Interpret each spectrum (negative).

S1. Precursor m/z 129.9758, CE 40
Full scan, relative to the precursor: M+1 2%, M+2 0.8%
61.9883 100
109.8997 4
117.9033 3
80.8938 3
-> Reads as inorganic or metal-containing ion. This scan alone may not settle the call. Estimated probability 0.78. Observed at 420 s.

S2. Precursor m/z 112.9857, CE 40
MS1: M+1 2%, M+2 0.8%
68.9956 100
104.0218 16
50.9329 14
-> [M-H]- of C2HF3O2; best candidate, uncertain: Trifluoroacetic acid, O=C(O)C(F)(F)F. Estimated probability 0.60. Observed at 421 s.
Chance of each structure for C2HF3O2 [M-H]-: Trifluoroacetic acid, O=C(O)C(F)(F)F (60%); 2,2-difluoro-2-hydroxyacetyl fluoride, O=C(F)C(O)(F)F (11%); 3,3,4-trifluorodioxetane, FC1OOC1(F)F (5%); something else (24%)

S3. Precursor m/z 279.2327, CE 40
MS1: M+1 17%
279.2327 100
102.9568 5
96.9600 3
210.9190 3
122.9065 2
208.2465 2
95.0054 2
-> Best ion formula, uncertain: C18H31O2-. Observed at 421 s.

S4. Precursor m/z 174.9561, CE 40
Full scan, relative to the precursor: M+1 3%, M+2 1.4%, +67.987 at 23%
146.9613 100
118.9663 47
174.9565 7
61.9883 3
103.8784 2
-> Reads as inorganic or metal-containing ion. Estimated probability 0.80. Observed at 423 s.

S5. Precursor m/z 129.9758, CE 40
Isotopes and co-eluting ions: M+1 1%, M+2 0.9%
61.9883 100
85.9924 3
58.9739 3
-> Reads as inorganic or metal-containing ion. This scan alone may not settle the call. Estimated probability 0.78. Observed at 423 s.

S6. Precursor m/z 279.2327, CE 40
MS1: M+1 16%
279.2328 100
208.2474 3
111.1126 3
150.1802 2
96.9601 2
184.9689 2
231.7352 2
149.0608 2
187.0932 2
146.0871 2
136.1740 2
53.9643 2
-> Best ion formula, uncertain: C18H31O2-. Observed at 425 s.

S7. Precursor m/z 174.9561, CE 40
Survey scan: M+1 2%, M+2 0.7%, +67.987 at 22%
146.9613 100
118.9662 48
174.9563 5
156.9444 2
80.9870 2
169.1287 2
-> Reads as inorganic or metal-containing ion. Estimated probability 0.65. Observed at 426 s.

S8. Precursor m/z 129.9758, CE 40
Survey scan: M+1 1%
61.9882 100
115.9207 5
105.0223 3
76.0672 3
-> Reads as inorganic or metal-containing ion. This scan alone may not settle the call. Estimated probability 0.78. Observed at 427 s.

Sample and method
Species: Mus musculus
MS platform: Thermo Q Exactive HF hybrid Orbitrap
Study design: Metabolomics of mouse brown adipose tissue after two days of cold exposure compared with room-temperature controls. The design asks how acute cold changes the brown fat metabolome in wild-type mice.
Run details: genotype: wild type; method: negative mode, BEH C18; material: brown adipose tissue; treatment: cold exposure 4 C; time: 2 days
Dataset: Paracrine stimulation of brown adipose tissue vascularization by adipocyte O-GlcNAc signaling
